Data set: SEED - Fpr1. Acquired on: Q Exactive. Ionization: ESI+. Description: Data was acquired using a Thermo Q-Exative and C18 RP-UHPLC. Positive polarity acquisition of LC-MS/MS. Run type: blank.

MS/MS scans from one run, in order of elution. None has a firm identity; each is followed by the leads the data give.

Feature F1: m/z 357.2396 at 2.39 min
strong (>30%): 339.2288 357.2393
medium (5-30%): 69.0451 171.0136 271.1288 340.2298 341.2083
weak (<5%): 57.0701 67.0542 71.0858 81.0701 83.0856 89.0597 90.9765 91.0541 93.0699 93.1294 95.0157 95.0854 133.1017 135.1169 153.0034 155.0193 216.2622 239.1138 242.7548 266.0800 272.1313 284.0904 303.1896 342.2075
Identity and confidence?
Losses from the precursor: H2O to 339.2288. Candidate ion formulas, none certain: C18H33N2O5+ 0.32. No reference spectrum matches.

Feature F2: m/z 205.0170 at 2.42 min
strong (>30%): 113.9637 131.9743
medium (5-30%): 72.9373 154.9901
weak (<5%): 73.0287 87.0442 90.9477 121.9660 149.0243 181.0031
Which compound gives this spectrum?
Reads as inorganic or metal-containing ion.

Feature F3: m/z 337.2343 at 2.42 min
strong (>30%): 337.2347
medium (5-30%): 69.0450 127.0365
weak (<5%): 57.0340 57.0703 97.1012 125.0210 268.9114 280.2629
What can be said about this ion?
Formula: undetermined. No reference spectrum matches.

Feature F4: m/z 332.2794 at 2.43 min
strong (>30%): 95.0855 [C7H11+] 135.1168 [C10H15+] 149.0598
medium (5-30%): 57.0703 [C4H9+] 81.0700 [C6H9+] 83.0857 [C6H11+] 85.0648 [C5H9O+] 91.0541 [C7H7+] 93.0700 [C7H9+] 105.0337 [C7H5O+] 107.0853 [C8H11+] 109.1010 [C8H13+] 121.1009 [C9H13+] 150.0630 153.1273 [C10H17O+] 191.1794 313.2185
weak (<5%): 55.0548 59.0493 66.0450 67.0545 [C5H7+] 69.0449 69.0701 79.0540 80.8987 87.0440 97.0647 [C6H9O+] 111.0805 119.0857 123.1169 125.0960 133.1016 141.0924 149.1328 240.2686 268.8702
What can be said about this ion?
Best ion formula, uncertain: C18H38NO4+.
Structure candidates for C18H34O4 [M+NH4]+, most likely first: CC(C)CC(C)(C#CC(C)(CC(C)C)OCCO)OCCO, p=0.20 | not listed, p=0.80

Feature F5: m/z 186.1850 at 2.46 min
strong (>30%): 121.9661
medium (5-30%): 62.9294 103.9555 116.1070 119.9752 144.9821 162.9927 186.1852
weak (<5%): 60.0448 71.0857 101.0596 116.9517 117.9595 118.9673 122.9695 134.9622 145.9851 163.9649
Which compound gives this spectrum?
Best ion formula, uncertain: C11H24NO+. This scan alone may not settle the call. Much of the strong signal is not assigned to this ion.

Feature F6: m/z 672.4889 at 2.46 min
strong (>30%): 59.0496 [C3H7O+] 115.0753 [C6H11O2+] 117.0910 [C6H13O2+]
medium (5-30%): 57.0338 [C3H5O+] 73.0286 [C3H5O2+] 87.0441 [C4H7O2+] 89.0597 [C4H9O2+] 97.0649 [C6H9O+] 175.1327 [C9H19O3+] 447.3470
weak (<5%): 69.0701 73.0650 75.0440 101.0597 [C5H9O2+] 122.0441 132.1736 132.9023 133.0856 184.0723 233.1749 292.7718 303.1353 622.2026
What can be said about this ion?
Likely formula C33H66O12 ([M+NH4]+, ion C33H70NO12+).
Structure candidates, most likely first: CC(O)COC(C)COC(C)COC(C)COC(C)COC(C)COC(C)COC(C)COC(C)COC(C)COCC1CO1 as [M+NH4]+ (in silico), p=0.11 | CC(O)COC(C)COC(C)COCCN(CCOCC(C)OCC(C)OCC(C)O)CCOC(C)COC(C)COC(C)CO as [M+H]+, p=0.04 | not listed, p=0.85

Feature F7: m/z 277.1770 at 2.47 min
strong (>30%): 57.0703 [C4H9+] 87.0441 [C4H7O2+] 147.0440 [C9H7O2+] 165.0547 [C9H9O3+] 172.0967 221.1174 [C13H17O3+ (loss of C4H8)]
medium (5-30%): 90.9765 203.1068 [C13H15O2+ (loss of C4H10O)] 254.0627 277.1794 [C17H25O3+ (precursor)]
weak (<5%): 86.0599 89.0597 158.8985 166.0581 173.0996 206.8647 259.1686
Which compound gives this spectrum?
Tentatively 3,5-Di-tert-butyl-4-hydroxycinnamic acid, (E)-, CC(C)(C)c1cc(C=CC(=O)O)cc(C(C)(C)C)c1O or a related isomer (C17H24O3, [M+H]+). Class: Cinnamic acids and derivatives.
Structure candidates for C17H24O3 [M+H]+, most likely first: 3,5-Di-tert-butyl-4-hydroxycinnamic acid, (E)-, CC(C)(C)c1cc(C=CC(=O)O)cc(C(C)(C)C)c1O, p=0.40 | not listed, p=0.60

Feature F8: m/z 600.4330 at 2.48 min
strong (>30%): 101.0597 [C5H9O2+]
medium (5-30%): 73.0288 [C3H5O2+] 89.0598 [C4H9O2+] 102.0632 133.0856 [C6H13O3+] 438.0355
weak (<5%): 57.0703 [C4H9+] 65.0699 309.0785
Which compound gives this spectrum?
Likely formula C29H58O11 ([M+NH4]+, ion C29H62NO11+).

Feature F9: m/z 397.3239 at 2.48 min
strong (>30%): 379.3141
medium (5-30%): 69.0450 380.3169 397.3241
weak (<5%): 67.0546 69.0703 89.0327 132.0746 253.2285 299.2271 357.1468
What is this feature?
Losses from the precursor: H2O to 379.3141. Candidate ion formulas, none certain: C23H45N2OS+ 0.28. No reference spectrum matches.

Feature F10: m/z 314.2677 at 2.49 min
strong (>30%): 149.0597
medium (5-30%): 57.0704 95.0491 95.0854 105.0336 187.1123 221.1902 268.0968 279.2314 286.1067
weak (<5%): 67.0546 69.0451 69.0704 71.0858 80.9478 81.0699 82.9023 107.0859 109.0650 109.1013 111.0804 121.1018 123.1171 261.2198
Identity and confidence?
Composition C18H36NO3+; not identified further.

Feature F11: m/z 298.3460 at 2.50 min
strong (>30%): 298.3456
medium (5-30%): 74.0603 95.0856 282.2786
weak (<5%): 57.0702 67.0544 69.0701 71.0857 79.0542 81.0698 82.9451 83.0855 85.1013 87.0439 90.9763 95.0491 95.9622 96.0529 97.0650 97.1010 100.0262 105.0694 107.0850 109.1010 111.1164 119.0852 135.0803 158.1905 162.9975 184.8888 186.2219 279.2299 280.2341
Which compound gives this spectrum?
Best ion formula, uncertain: C20H44N+.

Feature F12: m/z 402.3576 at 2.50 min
strong (>30%): 283.2626 [C18H35O2+]
medium (5-30%): 284.2658 402.3565 [C23H48NO4+ (precursor)]
weak (<5%): 57.0704 71.0858 89.0597 95.0854
Best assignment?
[M]+ of C23H48NO4; probably 2-hexadecanoyloxyethyl-bis(2-hydroxyethyl)-methylazanium, CCCCCCCCCCCCCCCC(=O)OCC[N+](C)(CCO)CCO or a near isomer.
Structure candidates, most likely first: 2-hexadecanoyloxyethyl-bis(2-hydroxyethyl)-methylazanium, CCCCCCCCCCCCCCCC(=O)OCC[N+](C)(CCO)CCO as [M]+, p=0.70 | 2-[2-[2-(methylamino)ethoxy]ethoxy]ethyl hexadecanoate, CCCCCCCCCCCCCCCC(=O)OCCOCCOCCNC as [M+H]+, p=0.05 | not listed, p=0.25

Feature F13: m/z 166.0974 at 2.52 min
strong (>30%): 124.0869 [C6H10N3+ (loss of C2H2O)] 125.0822
medium (5-30%): 69.0338 [C4H5O+ (loss of C4H7N3)] 83.0492 [C5H7O+ (loss of C3H5N3)] 83.0602 [C4H7N2+ (loss of C4H5NO)] 84.9597 87.0440 102.9704 107.0603 [C6H7N2+ (loss of C2H5NO)] 120.0810 125.0713 [C6H9N2O+ (loss of C2H3N)] 137.0823 148.0867 [C8H10N3+ (loss of H2O)] 166.0972 [C8H12N3O+ (precursor)]
weak (<5%): 57.0340 59.0608 61.0290 69.0448 70.0372 71.0497 80.9477 84.0444 85.0287 109.0764 111.0444 120.9805 122.0712 123.0554 123.0661 123.0800 123.0917 142.9668 143.9973
Identity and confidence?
Likely formula C8H11N3O ([M+H]+, ion C8H12N3O+).
Structure candidates for C8H11N3O [M+H]+, most likely first: N-(2,5-dimethylpyrimidin-4-yl)acetamide, CC(=O)Nc1nc(C)ncc1C (in silico), p=0.09 | CC(=O)Nc1cnc(C)nc1C (in silico), p=0.04 | CC(=O)Nc1nc(C)cnc1C (in silico), p=0.04 | not listed, p=0.83

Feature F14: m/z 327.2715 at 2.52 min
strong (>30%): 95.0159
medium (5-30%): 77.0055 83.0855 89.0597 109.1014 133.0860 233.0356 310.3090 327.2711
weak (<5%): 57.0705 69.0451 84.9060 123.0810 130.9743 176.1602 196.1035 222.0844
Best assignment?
Formula: undetermined. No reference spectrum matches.

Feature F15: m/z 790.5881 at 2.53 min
strong (>30%): 59.0496 [C3H7O+] 117.0910 [C6H13O2+]
medium (5-30%): 57.0340 [C3H5O+] 115.0752 [C6H11O2+] 175.1330 [C9H19O3+]
weak (<5%): 87.0441 89.0594 101.0967 233.1735 326.8436 408.3368 447.3434
Annotation?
[M+NH4]+ of C39H80O14, probably CC(O)COC(C)COC(C)COC(C)COC(C)COC(C)COC(C)COC(C)COC(C)COC(C)COC(C)COC(C)COC(C)CO. Class: Organooxygen compounds.
Structure candidates for C39H80O14 [M+NH4]+, most likely first: CC(O)COC(C)COC(C)COC(C)COC(C)COC(C)COC(C)COC(C)COC(C)COC(C)COC(C)COC(C)COC(C)CO, p=0.77 | not listed, p=0.23
